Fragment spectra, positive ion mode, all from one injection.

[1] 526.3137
top: m/z 88.040 [C3H6NO2+]; 184.073 [C5H15NO4P+]; 341.304
high: m/z 57.071 [C4H9+]; 86.097 [C5H12N+]; 98.985 [H4O4P+]; 104.107 [C5H14NO+]; 106.050 [C3H8NO3+]; 155.010 [C3H8O5P+]; 342.309
mid: m/z 60.045 [C2H6NO+]; 71.086 [C5H11+]; 81.070 [C6H9+]; 85.102 [C6H13+]; 95.086 [C7H11+]; 125.000 [C2H6O4P+]; 136.062; 421.271 [C21H42O6P+]
Call: The ion is C24H49NO9P+. Likely class: Glycerophospholipids. tR 6.0 min.

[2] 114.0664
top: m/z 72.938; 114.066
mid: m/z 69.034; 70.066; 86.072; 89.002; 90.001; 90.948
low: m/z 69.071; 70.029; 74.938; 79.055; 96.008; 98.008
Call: Tentative composition C4H8N3O+. tR 6.0 min.

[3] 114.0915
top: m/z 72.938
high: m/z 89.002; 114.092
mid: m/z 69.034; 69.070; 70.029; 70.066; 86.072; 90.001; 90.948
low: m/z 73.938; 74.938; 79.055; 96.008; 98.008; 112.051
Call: Tentative composition C6H12NO+. tR 6.0 min.

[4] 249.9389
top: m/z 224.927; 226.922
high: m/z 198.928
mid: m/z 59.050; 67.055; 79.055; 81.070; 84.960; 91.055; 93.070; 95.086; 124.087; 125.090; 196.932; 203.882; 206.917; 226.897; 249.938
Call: Likely inorganic or metal-containing ion. This scan alone may not settle the call. tR 6.0 min.

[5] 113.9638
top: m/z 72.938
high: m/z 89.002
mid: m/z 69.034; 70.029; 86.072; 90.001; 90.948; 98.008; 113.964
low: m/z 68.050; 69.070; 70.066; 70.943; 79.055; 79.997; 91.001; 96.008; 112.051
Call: Likely inorganic or metal-containing ion. This scan alone may not settle the call. tR 6.0 min.

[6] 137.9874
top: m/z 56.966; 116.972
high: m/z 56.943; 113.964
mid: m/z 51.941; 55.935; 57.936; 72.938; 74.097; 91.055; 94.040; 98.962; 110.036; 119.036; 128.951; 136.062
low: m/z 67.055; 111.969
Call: Likely inorganic or metal-containing ion. tR 6.0 min.

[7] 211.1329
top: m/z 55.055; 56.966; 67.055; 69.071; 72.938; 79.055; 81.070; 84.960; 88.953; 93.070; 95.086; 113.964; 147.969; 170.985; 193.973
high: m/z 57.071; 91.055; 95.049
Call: Fragments with one fitting formula: 95.086 C7H11+, 95.049 C6H7O+, 93.070 C7H9+, 91.055 C7H7+, 81.070 C6H9+, 79.055 C6H7+, 69.071 C5H9+, 67.055 C5H7+, 57.071 C4H9+, 55.055 C4H7+. tR 6.1 min.

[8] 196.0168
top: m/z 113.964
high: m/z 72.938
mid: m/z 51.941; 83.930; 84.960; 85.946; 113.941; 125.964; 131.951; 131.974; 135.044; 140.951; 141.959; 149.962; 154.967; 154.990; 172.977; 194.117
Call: Likely inorganic or metal-containing ion. tR 6.1 min.

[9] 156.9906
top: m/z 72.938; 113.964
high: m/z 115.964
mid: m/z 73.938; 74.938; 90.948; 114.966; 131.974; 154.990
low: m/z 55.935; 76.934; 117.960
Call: Likely inorganic or metal-containing ion. tR 6.1 min.

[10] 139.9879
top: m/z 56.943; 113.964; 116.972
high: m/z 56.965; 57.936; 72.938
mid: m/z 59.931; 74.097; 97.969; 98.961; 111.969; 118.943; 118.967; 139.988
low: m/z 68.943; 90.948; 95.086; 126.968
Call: Likely inorganic or metal-containing ion. tR 6.1 min.

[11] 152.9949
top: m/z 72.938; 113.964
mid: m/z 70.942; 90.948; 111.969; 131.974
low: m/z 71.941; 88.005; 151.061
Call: Likely inorganic or metal-containing ion. tR 6.1 min.

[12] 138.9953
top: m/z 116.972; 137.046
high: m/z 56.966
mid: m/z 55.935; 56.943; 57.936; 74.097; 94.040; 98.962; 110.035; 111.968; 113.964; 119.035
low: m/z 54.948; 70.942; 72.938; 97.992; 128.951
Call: Likely inorganic or metal-containing ion. tR 6.1 min.

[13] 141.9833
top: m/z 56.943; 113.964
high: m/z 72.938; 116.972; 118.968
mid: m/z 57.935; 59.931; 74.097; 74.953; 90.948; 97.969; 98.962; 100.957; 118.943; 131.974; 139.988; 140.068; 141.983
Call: Likely inorganic or metal-containing ion. tR 6.1 min.

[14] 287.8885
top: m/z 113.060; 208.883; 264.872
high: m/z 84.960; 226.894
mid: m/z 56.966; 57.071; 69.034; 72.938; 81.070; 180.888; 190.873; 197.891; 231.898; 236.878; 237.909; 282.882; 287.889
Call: Likely inorganic or metal-containing ion. tR 6.1 min.

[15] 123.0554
top: m/z 123.055 [C6H7N2O+ (precursor)]
mid: m/z 80.050 [C5H6N+]; 96.045 [C5H6NO+]
low: m/z 67.055; 78.034 [C5H4N+]; 79.018; 79.055; 81.053; 81.070; 83.061; 95.049; 106.029 [C6H4NO+]; 107.061
Call: [M+H]+ of C6H6N2O; probably Nicotinamide, NC(=O)c1cccnc1 or a near isomer. Likely class: Pyridines and derivatives. tR 6.1 min.
Candidates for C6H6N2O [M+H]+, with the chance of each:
- Nicotinamide, NC(=O)c1cccnc1 (0.44)
- other (0.56)

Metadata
Species: Mus musculus
Acquired on: Q Exactive
Preparation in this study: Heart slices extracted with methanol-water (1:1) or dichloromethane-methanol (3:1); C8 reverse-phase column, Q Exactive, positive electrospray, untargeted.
Sample metadata: latitude and longitude as deposited: 35.19 N, 97.44 W; extract: methanol-water (1:1); method: C8 column, positive mode, Q Exactive; material: heart slices; treatment: vehicle
Project: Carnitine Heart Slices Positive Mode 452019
